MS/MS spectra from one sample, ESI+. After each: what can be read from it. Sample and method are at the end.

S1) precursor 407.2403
- [167.1037,632] [C8H16NaO2+]
- [173.1358,522]
- [178.0915,258]
- [189.0393,221] [C7H9O6+]
- [190.0984,786] [C12H14O2+•]
- [221.1355,411]
- [225.0486,700]
- [235.0334,264]
- [235.0933,3076] [C11H16NaO4+]
- [236.0966,878]
- [292.1516,338]
- [293.1024,491]
- [295.1153,2142] [C13H20NaO6+]
- [296.1187,565]
- [299.0616,393]
- [329.0855,196]
- [340.9970,307]
- [347.2183,3457] [C19H32NaO4+ (C2H4O2 lost)]
- [348.2244,522]
- [349.2291,546]
- [351.6647,196]
- [372.0988,448]
- [375.1837,417]
- [392.3452,497]
- [394.2050,798]
- [399.1974,417]
- [405.2622,356]
- [407.2393,10000] [C21H36NaO6+ precursor]
Call: Ion formula probably C21H36NaO6+. Confidence 0.88. Eluted at 433 s.

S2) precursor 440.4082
- [194.1160,717]
- [213.0157,798]
- [261.9221,744]
- [283.2581,2585]
- [284.2668,1868]
- [288.1980,649]
- [300.2997,2273]
- [340.3209,10000] [C21H42NO2+]
- [340.3596,1394]
- [341.3205,582] [C25H41+ (C2H13NO3 lost)]
- [377.1032,920]
- [399.1538,690]
- [440.4065,880] [C27H54NO3+ precursor]
Call: Likely formula C27H53NO3 ([M+H]+, ion C27H54NO3+). A better scan would help confirm this. Confidence 0.76. Eluted at 442 s.
Possible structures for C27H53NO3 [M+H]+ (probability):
- CCCCCCCCCCCCCCCC(=O)OCCN1C(C)(C)CC(O)CC1(C)C (in silico) (0.15)
- none of these (0.85)

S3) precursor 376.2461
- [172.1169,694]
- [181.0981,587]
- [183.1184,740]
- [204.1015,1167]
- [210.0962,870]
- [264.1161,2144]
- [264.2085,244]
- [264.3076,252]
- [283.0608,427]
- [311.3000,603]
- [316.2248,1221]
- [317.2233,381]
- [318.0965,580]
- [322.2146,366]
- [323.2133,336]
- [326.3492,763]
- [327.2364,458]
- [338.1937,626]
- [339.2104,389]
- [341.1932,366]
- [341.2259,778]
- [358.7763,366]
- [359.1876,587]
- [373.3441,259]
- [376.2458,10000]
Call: Ion formula probably C20H35NNaO4+. A better scan would help confirm this. Eluted at 450 s.

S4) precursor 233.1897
- [203.1331,466]
- [217.1584,10000] [C15H21O+ (CH4 lost)]
- [218.1619,2369]
- [233.1907,7212] [C16H25O+ precursor]
Call: Ion formula probably C16H25O+. Confidence 0.61. Eluted at 431 s.

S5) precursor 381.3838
- [279.2701,925]
- [308.2921,500]
- [364.3557,10000] [C24H46NO+ (NH3 lost)]
- [365.3597,1609]
- [381.3843,6709] [C24H49N2O+ precursor]
Call: Likely formula C24H48N2O ([M+H]+, ion C24H49N2O+). A better scan would help confirm this. Confidence 0.75. Eluted at 429 s.

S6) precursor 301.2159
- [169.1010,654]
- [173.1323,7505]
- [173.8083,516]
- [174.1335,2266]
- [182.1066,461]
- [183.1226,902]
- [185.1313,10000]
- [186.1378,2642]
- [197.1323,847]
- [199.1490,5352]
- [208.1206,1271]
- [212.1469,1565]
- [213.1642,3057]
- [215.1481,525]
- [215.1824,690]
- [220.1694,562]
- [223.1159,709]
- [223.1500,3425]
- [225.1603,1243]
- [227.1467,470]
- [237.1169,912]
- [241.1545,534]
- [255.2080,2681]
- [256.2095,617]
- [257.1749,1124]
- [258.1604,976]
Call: Ion formula C20H29O2+; adduct and structure open. A better scan would help confirm this. Eluted at 433 s.

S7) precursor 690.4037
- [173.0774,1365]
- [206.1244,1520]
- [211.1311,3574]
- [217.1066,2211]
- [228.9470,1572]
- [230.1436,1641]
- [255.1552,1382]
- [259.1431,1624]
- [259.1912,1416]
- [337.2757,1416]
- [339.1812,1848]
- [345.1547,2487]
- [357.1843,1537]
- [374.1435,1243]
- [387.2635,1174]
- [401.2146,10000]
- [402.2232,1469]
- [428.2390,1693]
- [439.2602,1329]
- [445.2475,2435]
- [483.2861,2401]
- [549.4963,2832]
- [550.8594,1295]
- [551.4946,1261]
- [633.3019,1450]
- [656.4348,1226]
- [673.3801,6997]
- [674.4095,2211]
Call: Ion formula C34H60NO13+; adduct and structure open. A better scan would help confirm this. Eluted at 428 s.

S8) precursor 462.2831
- [181.1217,2778] [C11H17O2+]
- [190.1192,1625] [C10H17NNaO+]
- [193.1600,833]
- [208.1336,662] [C12H18NO2+]
- [226.1532,1183]
- [230.0708,752]
- [237.0690,883]
- [241.1410,632] [C11H22NaO4+]
- [245.0795,722] [C14H13O4+]
- [246.9850,762]
- [255.2286,842]
- [268.1096,732]
- [289.1258,752]
- [290.1337,1725]
- [291.2100,912] [C22H27+]
- [301.1608,572] [C13H26NaO6+]
- [308.1606,752]
- [343.1790,853]
- [350.1559,2830] [C16H25NNaO6+]
- [351.1576,1735]
- [356.2461,712]
- [386.0542,722]
- [402.2610,3821] [C22H37NNaO4+ (C2H4O2 lost)]
- [403.2683,853] [C22H38NNaO4+•]
- [405.1561,552]
- [405.7916,552]
- [418.2090,993]
- [462.2824,10000] [C24H41NNaO6+ precursor]
Call: Ion formula probably C24H41NNaO6+. A better scan would help confirm this. Confidence 0.82. Eluted at 448 s.

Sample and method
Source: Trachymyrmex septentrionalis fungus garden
Mass spectrometer: maXis
Method: C18 reversed phase, ESI, maXis Q-TOF
Extract: dichloromethane/methanol
Material: fungus garden
Data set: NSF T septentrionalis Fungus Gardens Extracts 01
